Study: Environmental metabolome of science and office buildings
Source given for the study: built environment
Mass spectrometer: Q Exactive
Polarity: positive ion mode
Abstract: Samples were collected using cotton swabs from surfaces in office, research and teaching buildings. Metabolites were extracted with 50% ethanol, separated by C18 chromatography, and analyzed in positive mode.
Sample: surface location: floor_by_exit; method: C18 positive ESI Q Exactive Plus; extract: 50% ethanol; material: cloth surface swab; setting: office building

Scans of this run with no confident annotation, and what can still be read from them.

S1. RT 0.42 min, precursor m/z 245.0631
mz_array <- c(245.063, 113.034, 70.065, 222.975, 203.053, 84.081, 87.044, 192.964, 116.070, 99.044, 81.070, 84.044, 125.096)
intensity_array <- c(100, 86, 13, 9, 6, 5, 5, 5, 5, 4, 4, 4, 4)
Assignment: Small ions: 113.034 C4H5N2O2+, 99.044 C5H7O2+, 87.044 C4H7O2+, 81.070 C6H9+, 70.065 C4H8N+. Commonly read as 70.065 (proline immonium), though other structures fit. Formula: undetermined. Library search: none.

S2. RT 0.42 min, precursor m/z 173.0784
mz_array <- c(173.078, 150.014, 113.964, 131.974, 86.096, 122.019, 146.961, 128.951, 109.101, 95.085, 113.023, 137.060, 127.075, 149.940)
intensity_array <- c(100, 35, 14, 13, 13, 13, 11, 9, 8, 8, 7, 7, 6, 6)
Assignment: Small ions: 113.023 C5H5O3+. Formula: undetermined. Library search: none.

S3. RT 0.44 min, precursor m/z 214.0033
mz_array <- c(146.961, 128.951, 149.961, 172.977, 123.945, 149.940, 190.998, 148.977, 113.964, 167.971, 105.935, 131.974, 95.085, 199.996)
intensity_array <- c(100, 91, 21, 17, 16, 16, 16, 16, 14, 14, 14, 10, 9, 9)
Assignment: Likely inorganic or metal-containing ion.
